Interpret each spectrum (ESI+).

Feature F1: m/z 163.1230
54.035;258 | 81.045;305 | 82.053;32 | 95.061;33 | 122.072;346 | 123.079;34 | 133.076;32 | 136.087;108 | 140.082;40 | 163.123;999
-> Best ion formula, uncertain: C10H15N2+. Estimated probability 0.51. Eluted at 10.9 min.
Annotated peaks: 163.123 C10H15N2+ (precursor); 133.076 C8H9N2+ (C2H6 lost); 95.061 C5H7N2+ (C5H8 lost); 81.045 C4H5N2+ (C6H10 lost); 54.035 C3H4N+

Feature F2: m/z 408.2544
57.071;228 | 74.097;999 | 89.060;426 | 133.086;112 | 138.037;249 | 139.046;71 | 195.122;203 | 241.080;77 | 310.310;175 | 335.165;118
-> Small ions: 133.086 C6H13O3+, 89.060 C4H9O2+, 74.097 C4H12N+. Possible markers: 89.060 (polyethylene glycol unit). No formula scored well. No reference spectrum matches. Eluted at 10.9 min.

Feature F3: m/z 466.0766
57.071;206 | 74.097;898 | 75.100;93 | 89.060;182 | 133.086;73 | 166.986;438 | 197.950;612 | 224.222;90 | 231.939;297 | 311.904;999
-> Small ions: 89.060 C4H9O2+, 74.097 C4H12N+. Possible markers: 89.060 (polyethylene glycol unit). No formula scored well. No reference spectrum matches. Eluted at 11.1 min.

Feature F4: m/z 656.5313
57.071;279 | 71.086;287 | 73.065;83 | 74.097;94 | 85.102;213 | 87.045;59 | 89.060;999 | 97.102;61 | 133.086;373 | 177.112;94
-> Likely CCCCCCCCCCCCCCCCOCCOCCOCCOCCOCCOCCOCCOCCOCCO or a close isomer (C34H70O10, [M+NH4]+). Class: Organooxygen compounds. Estimated probability 0.71. Eluted at 11.3 min.
Annotated peaks: 97.102 C7H13+; 87.045 C4H7O2+; 85.102 C6H13+; 73.065 C4H9O+; 71.086 C5H11+; 57.071 C4H9+
Possible structures for C34H70O10 [M+NH4]+ (probability): CCCCCCCCCCCCCCCCOCCOCCOCCOCCOCCOCCOCCOCCOCCO: 71%; none of these: 29%

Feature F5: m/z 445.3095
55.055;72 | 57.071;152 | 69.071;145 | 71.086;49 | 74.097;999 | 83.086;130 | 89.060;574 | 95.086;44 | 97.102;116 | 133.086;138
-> Small ions: 133.086 C6H13O3+, 97.102 C7H13+, 89.060 C4H9O2+, 83.086 C6H11+, 74.097 C4H12N+. Possible markers: 89.060 (polyethylene glycol unit). No formula scored well. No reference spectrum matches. Eluted at 11.4 min.

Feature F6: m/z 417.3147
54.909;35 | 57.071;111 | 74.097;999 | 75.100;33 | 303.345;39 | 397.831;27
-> Ranked ion formulas (unconfirmed): C22H45N2O3S+, score 0.64. If right, neutral C22H44N2O3S, [M+H]+. Assuming C22H45N2O3S+: assigned ions: 74.097 C4H12N+, 57.071 C4H9+. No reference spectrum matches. Eluted at 11.3 min.

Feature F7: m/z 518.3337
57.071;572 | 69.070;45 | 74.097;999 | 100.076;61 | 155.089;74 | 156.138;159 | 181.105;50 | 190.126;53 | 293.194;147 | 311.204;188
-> Small ions: 156.138 C9H18NO+, 100.076 C5H10NO+, 74.097 C4H12N+. No formula scored well. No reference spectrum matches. Eluted at 11.0 min.

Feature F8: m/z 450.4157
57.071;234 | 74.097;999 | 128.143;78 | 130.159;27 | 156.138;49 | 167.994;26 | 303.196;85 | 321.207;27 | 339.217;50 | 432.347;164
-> Small ions: 128.143 C8H18N+, 74.097 C4H12N+. No formula scored well. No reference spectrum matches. Eluted at 10.9 min.

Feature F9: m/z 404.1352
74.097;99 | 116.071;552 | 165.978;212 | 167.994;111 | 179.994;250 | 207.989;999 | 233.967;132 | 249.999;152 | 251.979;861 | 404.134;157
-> Small ions: 116.071 C5H10NO2+. Ranked ion formulas (unconfirmed): C21H26NO3S2+, score 0.48; C20H22NO8+, score 0.11. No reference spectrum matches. Eluted at 10.9 min.

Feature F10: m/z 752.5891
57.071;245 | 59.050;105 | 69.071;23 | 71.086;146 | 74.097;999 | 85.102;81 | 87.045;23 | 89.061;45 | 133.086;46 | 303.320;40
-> Best ion formula, uncertain: C40H82NO11+. The call may need more than this one scan. Estimated probability 0.54. Eluted at 11.3 min.
Annotated peaks: 85.102 C6H13+; 71.086 C5H11+; 59.050 C3H7O+; 57.071 C4H9+

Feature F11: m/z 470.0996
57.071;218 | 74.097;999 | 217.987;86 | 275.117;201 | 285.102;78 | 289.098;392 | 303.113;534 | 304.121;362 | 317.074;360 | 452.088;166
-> Small ions: 74.097 C4H12N+, 57.071 C4H9+. No formula scored well. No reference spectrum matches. Eluted at 11.1 min.

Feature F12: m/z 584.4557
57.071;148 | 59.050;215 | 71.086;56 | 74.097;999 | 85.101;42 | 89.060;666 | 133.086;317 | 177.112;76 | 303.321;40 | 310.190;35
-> Small ions: 133.086 C6H13O3+, 89.060 C4H9O2+, 74.097 C4H12N+, 71.086 C5H11+. Possible markers: 133.086 (polyethylene glycol unit), 89.060 (polyethylene glycol unit). No formula scored well. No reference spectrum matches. Eluted at 10.8 min.

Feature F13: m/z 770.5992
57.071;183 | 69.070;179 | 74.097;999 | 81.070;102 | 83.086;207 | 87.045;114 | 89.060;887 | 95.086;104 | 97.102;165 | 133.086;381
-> Best ion formula, uncertain: C40H84NO12+. Another ion of the same compound would help confirm this. Estimated probability 0.54. Eluted at 11.3 min.
Annotated peaks: 133.086 C6H13O3+; 97.102 C7H13+; 95.086 C7H11+; 89.060 C4H9O2+; 87.045 C4H7O2+; 83.086 C6H11+; 81.070 C6H9+; 74.097 C4H12N+; 69.070 C5H9+; 57.071 C4H9+

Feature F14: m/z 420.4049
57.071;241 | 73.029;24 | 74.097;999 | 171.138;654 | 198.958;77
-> Small ions: 171.138 C10H19O2+, 74.097 C4H12N+. No formula scored well. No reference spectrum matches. Eluted at 10.9 min.

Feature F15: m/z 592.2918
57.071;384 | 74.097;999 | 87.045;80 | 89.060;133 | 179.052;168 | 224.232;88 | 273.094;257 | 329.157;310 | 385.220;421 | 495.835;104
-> Small ions: 89.060 C4H9O2+, 87.045 C4H7O2+, 74.097 C4H12N+. No formula scored well. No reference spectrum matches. Eluted at 11.2 min.

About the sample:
Mass spectrometer: Q Exactive HF
Preparation in this study: Culture supernatant extracted by solid phase extraction (PPL); untargeted LC-MS/MS on Q Exactive HF.
Material: culture supernatant
Extract: solid phase extraction (PPL)
Study: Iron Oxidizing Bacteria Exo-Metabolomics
Keywords: Non-targeted Metabolomics, Iron Oxidizing Bacteria, Exo-Metabolome
